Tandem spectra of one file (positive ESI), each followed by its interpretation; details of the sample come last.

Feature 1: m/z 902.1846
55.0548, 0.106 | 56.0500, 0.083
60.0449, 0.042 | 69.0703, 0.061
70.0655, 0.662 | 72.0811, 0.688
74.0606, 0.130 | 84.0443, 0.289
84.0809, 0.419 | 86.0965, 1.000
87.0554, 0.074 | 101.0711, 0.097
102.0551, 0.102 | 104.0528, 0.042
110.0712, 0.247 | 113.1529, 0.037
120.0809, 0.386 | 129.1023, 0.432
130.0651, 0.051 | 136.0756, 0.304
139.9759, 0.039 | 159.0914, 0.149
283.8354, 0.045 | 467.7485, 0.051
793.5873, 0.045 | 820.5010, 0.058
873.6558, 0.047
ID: Small ions: 159.0914 C10H11N2+, 136.0756 C8H10NO+, 130.0651 C9H8N+, 129.1023 C6H13N2O+, 120.0809 C8H10N+, 110.0712 C5H8N3+, 102.0551 C4H8NO2+, 101.0711 C4H9N2O+, 87.0554 C3H7N2O+, 86.0965 C5H12N+, 84.0809 C5H10N+, 84.0443 C4H6NO+, 74.0606 C3H8NO+, 72.0811 C4H10N+, 70.0655 C4H8N+, 69.0703 C5H9+, 56.0500 C3H6N+, 55.0548 C4H7+. Formula: undetermined. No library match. It comes off at 4.7 min.

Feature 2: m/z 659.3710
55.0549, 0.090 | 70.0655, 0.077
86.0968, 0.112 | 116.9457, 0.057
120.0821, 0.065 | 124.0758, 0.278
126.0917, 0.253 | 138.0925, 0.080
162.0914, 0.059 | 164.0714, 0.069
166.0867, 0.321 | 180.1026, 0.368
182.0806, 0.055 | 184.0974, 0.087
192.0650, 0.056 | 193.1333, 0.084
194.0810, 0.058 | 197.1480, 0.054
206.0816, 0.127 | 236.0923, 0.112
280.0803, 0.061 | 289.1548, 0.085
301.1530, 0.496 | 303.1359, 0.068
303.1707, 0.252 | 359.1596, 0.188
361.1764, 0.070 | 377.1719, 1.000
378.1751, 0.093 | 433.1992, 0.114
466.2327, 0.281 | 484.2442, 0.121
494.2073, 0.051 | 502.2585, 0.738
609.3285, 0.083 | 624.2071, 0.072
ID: Small ions: 166.0867 C9H12NO2+, 126.0917 C7H12NO+, 124.0758 C7H10NO+, 86.0968 C5H12N+, 70.0655 C4H8N+, 55.0549 C4H7+. Formula: undetermined. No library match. It comes off at 4.2 min.

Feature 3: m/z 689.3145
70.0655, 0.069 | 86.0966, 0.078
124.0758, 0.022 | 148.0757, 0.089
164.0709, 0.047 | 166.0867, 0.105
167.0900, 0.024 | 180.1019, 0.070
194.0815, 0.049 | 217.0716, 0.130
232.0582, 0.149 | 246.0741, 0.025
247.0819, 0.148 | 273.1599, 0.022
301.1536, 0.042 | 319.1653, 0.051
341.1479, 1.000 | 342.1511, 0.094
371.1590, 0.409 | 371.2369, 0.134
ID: Small ions: 166.0867 C9H12NO2+, 86.0966 C5H12N+, 70.0655 C4H8N+. Formula: undetermined. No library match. It comes off at 3.5 min.

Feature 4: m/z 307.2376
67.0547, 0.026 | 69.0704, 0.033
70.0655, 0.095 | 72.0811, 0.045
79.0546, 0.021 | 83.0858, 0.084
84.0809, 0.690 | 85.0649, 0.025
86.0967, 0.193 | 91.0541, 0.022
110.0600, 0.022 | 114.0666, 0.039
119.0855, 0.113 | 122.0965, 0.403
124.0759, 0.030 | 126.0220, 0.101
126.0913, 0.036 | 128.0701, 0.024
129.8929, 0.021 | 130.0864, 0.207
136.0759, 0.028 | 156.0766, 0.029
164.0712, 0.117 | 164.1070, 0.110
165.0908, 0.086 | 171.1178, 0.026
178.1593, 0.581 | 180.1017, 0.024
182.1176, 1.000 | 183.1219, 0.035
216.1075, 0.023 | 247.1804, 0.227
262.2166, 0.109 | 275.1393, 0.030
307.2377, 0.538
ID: Ion C18H31N2O2+, likely [M+H]+ of C18H30N2O2; structure open. It comes off at 2.5 min.
Assigned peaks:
  70.0655 = C4H8N+
  72.0811 = C4H10N+
  83.0858 = C6H11+
  84.0809 = C5H10N+
  86.0967 = C5H12N+
  119.0855 = C9H11+ (loss of C9H20N2O2)
  122.0965 = C8H12N+ (loss of C10H19NO2)
  130.0864 = C6H12NO2+ (loss of C12H19N)
  164.0712 = C9H10NO2+ (loss of C9H21N)
  164.1070 = C10H14NO+ (loss of C8H17NO)
  165.0908 = C10H13O2+ (loss of C8H18N2)
  178.1593 = C12H20N+ (loss of C6H11NO2)
  182.1176 = C10H16NO2+ (loss of C8H15N)
  247.1804 = C15H23N2O+ (loss of C3H8O)
  262.2166 = C17H28NO+ (loss of CH3NO)
  307.2377 = C18H31N2O2+ precursor
Possible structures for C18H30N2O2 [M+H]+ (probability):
  O=C(COCC12CCCC1CN(C1CCC1)C2)N1CCCC1, p=0.31
  not listed, p=0.69

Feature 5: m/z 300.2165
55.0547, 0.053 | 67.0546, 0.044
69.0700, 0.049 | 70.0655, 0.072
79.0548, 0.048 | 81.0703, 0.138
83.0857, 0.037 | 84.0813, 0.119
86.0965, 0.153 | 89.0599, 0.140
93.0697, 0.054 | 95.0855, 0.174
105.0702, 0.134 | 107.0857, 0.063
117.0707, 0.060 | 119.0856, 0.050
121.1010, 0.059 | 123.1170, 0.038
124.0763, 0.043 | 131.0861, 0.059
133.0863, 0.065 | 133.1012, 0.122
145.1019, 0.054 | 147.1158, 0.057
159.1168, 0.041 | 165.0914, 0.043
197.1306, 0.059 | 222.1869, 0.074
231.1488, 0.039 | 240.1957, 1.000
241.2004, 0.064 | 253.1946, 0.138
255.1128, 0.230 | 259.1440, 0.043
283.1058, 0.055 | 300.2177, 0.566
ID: Ion formula probably C16H30NO4+. It comes off at 3.1 min.
Assigned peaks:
  55.0547 = C4H7+
  67.0546 = C5H7+
  69.0700 = C5H9+
  70.0655 = C4H8N+
  79.0548 = C6H7+
  81.0703 = C6H9+
  84.0813 = C5H10N+
  86.0965 = C5H12N+
  93.0697 = C7H9+
  95.0855 = C7H11+
  105.0702 = C8H9+ (loss of C8H21NO4)
  107.0857 = C8H11+ (loss of C8H19NO4)
  117.0707 = C9H9+ (loss of C7H21NO4)
  119.0856 = C9H11+ (loss of C7H19NO4)
  121.1010 = C9H13+ (loss of C7H17NO4)
  124.0763 = C7H10NO+ (loss of C9H20O3)
  131.0861 = C10H11+ (loss of C6H19NO4)
  133.1012 = C10H13+ (loss of C6H17NO4)
  145.1019 = C11H13+ (loss of C5H17NO4)
  159.1168 = C12H15+ (loss of C4H15NO4)
  165.0914 = C10H13O2+ (loss of C6H17NO2)
  240.1957 = C14H26NO2+ (loss of C2H4O2)
  300.2177 = C16H30NO4+ precursor

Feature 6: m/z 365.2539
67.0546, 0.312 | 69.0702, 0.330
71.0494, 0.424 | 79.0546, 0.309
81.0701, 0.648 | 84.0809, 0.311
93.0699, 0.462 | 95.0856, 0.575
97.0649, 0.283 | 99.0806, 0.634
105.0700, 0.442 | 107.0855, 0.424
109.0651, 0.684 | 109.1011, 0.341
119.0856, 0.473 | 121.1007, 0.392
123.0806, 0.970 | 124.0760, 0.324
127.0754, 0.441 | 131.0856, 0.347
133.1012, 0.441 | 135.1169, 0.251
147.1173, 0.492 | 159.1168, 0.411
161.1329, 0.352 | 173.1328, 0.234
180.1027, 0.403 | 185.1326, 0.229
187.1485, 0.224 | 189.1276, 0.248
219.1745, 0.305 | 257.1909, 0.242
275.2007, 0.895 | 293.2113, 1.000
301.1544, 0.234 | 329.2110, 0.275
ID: Small ions: 161.1329 C12H17+, 159.1168 C12H15+, 147.1173 C11H15+, 135.1169 C10H15+, 133.1012 C10H13+, 131.0856 C10H11+, 127.0754 C7H11O2+, 124.0760 C7H10NO+, 123.0806 C8H11O+, 121.1007 C9H13+, 119.0856 C9H11+, 109.1011 C8H13+, 109.0651 C7H9O+, 107.0855 C8H11+, 105.0700 C8H9+, 99.0806 C6H11O+, 97.0649 C6H9O+, 95.0856 C7H11+, 93.0699 C7H9+, 84.0809 C5H10N+, 81.0701 C6H9+, 79.0546 C6H7+, 71.0494 C4H7O+, 69.0702 C5H9+, 67.0546 C5H7+. Tentative formulas, best first: C19H33N4O3+ (100% of fragment height). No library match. It comes off at 3.3 min.

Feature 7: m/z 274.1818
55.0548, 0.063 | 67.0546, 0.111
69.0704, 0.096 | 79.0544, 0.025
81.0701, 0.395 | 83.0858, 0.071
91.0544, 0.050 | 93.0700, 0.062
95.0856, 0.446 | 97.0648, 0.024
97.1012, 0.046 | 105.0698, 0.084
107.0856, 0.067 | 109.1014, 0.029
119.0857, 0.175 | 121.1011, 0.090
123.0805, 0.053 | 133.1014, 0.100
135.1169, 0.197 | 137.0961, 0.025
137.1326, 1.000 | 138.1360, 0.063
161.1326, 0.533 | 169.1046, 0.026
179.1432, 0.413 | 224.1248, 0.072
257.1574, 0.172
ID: Small ions: 161.1326 C12H17+, 137.1326 C10H17+, 135.1169 C10H15+, 133.1014 C10H13+, 123.0805 C8H11O+, 121.1011 C9H13+, 119.0857 C9H11+, 107.0856 C8H11+, 105.0698 C8H9+, 95.0856 C7H11+, 93.0700 C7H9+, 91.0544 C7H7+, 83.0858 C6H11+, 81.0701 C6H9+, 69.0704 C5H9+, 67.0546 C5H7+, 55.0548 C4H7+. Formula: undetermined. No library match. It comes off at 4.5 min.

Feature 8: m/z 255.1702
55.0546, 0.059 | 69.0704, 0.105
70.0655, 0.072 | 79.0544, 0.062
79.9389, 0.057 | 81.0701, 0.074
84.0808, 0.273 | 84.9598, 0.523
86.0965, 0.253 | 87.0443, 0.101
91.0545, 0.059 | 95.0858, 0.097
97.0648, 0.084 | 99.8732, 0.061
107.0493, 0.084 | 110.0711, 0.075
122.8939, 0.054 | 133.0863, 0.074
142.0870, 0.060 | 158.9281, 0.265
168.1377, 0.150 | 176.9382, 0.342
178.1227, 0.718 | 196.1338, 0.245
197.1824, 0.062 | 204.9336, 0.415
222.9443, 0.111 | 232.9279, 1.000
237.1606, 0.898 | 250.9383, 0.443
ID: Ion formula probably C13H23N2O3+. Much of the strong signal is not assigned to this ion. It comes off at 2.3 min.

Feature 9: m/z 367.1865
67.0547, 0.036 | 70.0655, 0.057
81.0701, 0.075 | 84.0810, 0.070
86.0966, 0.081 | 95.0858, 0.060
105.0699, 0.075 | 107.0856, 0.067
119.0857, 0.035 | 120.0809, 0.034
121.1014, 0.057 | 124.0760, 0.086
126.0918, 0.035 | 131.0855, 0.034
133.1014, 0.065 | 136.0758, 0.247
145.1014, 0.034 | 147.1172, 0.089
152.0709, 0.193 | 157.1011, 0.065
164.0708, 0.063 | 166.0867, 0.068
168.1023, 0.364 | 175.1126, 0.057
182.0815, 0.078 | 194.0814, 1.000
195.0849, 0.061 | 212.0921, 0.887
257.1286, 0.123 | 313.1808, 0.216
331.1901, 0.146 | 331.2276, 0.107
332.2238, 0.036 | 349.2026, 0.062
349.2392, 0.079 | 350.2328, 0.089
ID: Ion formula probably C18H27N2O6+. This ion alone may not settle the call. It comes off at 3.1 min.
Assigned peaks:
  70.0655 = C4H8N+
  81.0701 = C6H9+
  84.0810 = C5H10N+
  86.0966 = C5H12N+
  95.0858 = C7H11+
  105.0699 = C8H9+
  107.0856 = C8H11+
  121.1014 = C9H13+
  124.0760 = C7H10NO+
  133.1014 = C10H13+
  136.0758 = C8H10NO+
  147.1172 = C11H15+
  152.0709 = C8H10NO2+
  157.1011 = C12H13+
  164.0708 = C9H10NO2+
  166.0867 = C9H12NO2+
  168.1023 = C9H14NO2+ (loss of C9H13NO4)
  175.1126 = C12H15O+ (loss of C6H12N2O5)
  182.0815 = C9H12NO3+ (loss of C9H15NO3)
  194.0814 = C10H12NO3+ (loss of C8H15NO3)
  212.0921 = C10H14NO4+ (loss of C8H13NO2)
  257.1286 = C15H17N2O2+ (loss of C3H10O4)

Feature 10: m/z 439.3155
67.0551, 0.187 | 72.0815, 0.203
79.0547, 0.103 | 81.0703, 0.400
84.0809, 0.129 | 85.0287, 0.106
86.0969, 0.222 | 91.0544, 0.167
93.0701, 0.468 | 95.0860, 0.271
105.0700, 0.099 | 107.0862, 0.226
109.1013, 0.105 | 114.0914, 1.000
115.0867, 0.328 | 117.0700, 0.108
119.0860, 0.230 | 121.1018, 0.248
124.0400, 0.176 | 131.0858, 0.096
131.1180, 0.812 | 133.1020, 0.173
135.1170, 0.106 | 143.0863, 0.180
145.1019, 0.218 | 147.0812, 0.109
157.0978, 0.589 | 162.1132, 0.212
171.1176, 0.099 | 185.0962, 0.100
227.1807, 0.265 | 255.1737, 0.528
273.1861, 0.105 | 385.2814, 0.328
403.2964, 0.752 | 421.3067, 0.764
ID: Ion C24H43N2O5+, likely [M+H]+ of C24H42N2O5; structure open. It comes off at 3.6 min.
Assigned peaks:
  67.0551 = C5H7+
  72.0815 = C4H10N+
  79.0547 = C6H7+
  81.0703 = C6H9+
  84.0809 = C5H10N+
  85.0287 = C4H5O2+
  86.0969 = C5H12N+
  91.0544 = C7H7+
  93.0701 = C7H9+
  95.0860 = C7H11+
  105.0700 = C8H9+
  107.0862 = C8H11+
  109.1013 = C8H13+
  114.0914 = C6H12NO+
  115.0867 = C5H11N2O+
  117.0700 = C9H9+
  119.0860 = C9H11+
  121.1018 = C9H13+
  124.0400 = C6H6NO2+
  131.0858 = C10H11+
  131.1180 = C6H15N2O+
  133.1020 = C10H13+
  135.1170 = C10H15+
  143.0863 = C11H11+
  145.1019 = C11H13+
  147.0812 = C10H11O+
  157.0978 = C7H13N2O2+
  162.1132 = C7H16NO3+
  171.1176 = C13H15+
  185.0962 = C13H13O+
  403.2964 = C24H39N2O3+ (loss of 2 H2O)
  421.3067 = C24H41N2O4+ (loss of H2O)

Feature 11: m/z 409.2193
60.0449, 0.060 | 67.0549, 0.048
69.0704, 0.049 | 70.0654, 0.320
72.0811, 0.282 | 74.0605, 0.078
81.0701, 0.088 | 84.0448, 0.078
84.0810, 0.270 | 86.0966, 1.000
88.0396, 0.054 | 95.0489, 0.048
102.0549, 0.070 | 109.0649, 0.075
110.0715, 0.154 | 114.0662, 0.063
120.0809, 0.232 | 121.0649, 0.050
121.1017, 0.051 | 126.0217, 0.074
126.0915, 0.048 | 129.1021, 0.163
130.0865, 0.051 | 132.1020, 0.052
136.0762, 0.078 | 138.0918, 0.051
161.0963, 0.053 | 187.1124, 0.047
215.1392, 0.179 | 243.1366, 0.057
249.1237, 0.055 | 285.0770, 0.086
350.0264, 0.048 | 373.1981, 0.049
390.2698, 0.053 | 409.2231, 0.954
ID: Small ions: 138.0918 C8H12NO+, 136.0762 C8H10NO+, 132.1020 C6H14NO2+, 130.0865 C6H12NO2+, 129.1021 C6H13N2O+, 121.1017 C9H13+, 121.0649 C8H9O+, 120.0809 C8H10N+, 114.0662 C4H8N3O+, 110.0715 C5H8N3+, 109.0649 C7H9O+, 102.0549 C4H8NO2+, 88.0396 C3H6NO2+, 86.0966 C5H12N+, 84.0810 C5H10N+, 84.0448 C4H6NO+, 81.0701 C6H9+, 74.0605 C3H8NO+, 72.0811 C4H10N+, 70.0654 C4H8N+, 60.0449 C2H6NO+. Tentative formulas, best first: C18H29N6O5+ (96% of fragment height). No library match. It comes off at 2.9 min.

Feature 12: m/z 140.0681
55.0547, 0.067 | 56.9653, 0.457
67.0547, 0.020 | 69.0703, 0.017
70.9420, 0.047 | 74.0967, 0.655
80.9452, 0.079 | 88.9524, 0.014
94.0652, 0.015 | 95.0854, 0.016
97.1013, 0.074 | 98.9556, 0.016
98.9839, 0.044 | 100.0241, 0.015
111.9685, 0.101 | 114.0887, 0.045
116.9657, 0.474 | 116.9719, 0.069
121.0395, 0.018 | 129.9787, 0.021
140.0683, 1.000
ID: Ion formula probably C5H11NNaO2+. The call may need more than this one scan. Much of the strong signal is not assigned to this ion. It comes off at 2.4 min.

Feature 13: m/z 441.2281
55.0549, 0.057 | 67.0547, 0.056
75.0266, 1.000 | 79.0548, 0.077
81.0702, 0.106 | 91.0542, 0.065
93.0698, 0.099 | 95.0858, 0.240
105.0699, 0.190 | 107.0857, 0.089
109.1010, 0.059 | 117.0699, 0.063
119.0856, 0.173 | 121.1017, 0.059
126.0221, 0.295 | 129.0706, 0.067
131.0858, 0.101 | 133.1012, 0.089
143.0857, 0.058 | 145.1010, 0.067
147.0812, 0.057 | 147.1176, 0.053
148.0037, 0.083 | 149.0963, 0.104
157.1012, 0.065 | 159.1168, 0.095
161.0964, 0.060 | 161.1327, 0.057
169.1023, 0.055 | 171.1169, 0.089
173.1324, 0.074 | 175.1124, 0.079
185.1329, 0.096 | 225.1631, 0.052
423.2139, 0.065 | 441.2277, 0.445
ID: Ion formula probably C26H33O6+. The call may need more than this one scan. It comes off at 4.7 min.

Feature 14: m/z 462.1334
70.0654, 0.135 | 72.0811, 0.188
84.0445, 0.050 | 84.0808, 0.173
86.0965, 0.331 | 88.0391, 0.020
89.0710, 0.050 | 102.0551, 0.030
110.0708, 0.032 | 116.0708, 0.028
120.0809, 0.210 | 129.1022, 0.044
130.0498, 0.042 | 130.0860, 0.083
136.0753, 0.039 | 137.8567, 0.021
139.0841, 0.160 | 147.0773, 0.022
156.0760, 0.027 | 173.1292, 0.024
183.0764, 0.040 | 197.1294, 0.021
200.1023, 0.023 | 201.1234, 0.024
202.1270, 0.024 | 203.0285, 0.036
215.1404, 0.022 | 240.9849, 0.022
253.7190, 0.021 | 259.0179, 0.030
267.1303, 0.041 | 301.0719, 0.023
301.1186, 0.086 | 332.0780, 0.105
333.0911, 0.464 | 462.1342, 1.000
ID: Precursor loses C5H7NO3 to 333.0911. Small ions: 130.0860 C6H12NO2+, 130.0498 C5H8NO3+, 129.1022 C6H13N2O+, 120.0809 C8H10N+, 116.0708 C5H10NO2+, 110.0708 C5H8N3+, 102.0551 C4H8NO2+, 89.0710 C3H9N2O+, 86.0965 C5H12N+, 84.0808 C5H10N+, 84.0445 C4H6NO+, 72.0811 C4H10N+, 70.0654 C4H8N+. Formula: undetermined. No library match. It comes off at 2.3 min.

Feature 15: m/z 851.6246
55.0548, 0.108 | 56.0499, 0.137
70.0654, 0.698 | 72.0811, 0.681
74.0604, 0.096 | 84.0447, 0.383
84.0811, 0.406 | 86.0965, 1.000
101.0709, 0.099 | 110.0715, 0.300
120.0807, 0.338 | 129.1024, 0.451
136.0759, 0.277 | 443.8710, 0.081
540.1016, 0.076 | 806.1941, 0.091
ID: Tentatively the lipid PC 40:6 (C48H84NO8P, [M+NH4]+). This ion alone may not settle the call. It comes off at 4.6 min.
Assigned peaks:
  55.0548 = C4H7+
  56.0499 = C3H6N+
  70.0654 = C4H8N+
  72.0811 = C4H10N+
  74.0604 = C3H8NO+
  84.0447 = C4H6NO+
  84.0811 = C5H10N+
  86.0965 = C5H12N+
  101.0709 = C4H9N2O+
  120.0807 = C8H10N+
  129.1024 = C6H13N2O+
  136.0759 = C8H10NO+

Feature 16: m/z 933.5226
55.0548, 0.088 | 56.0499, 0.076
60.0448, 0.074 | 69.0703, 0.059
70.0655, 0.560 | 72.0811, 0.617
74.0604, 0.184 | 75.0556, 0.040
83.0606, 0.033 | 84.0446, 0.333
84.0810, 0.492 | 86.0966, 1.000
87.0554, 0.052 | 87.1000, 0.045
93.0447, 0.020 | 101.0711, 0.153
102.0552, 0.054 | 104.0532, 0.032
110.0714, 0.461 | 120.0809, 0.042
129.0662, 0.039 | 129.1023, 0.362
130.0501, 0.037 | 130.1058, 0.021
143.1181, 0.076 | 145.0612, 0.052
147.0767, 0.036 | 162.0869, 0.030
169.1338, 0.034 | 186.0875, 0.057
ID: Small ions: 145.0612 C5H9N2O3+, 143.1181 C7H15N2O+, 129.1023 C6H13N2O+, 110.0714 C5H8N3+, 102.0552 C4H8NO2+, 101.0711 C4H9N2O+, 87.0554 C3H7N2O+, 86.0966 C5H12N+, 84.0810 C5H10N+, 84.0446 C4H6NO+, 74.0604 C3H8NO+, 72.0811 C4H10N+, 70.0655 C4H8N+, 69.0703 C5H9+, 60.0448 C2H6NO+, 56.0499 C3H6N+, 55.0548 C4H7+. Formula: undetermined. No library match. It comes off at 3.4 min.
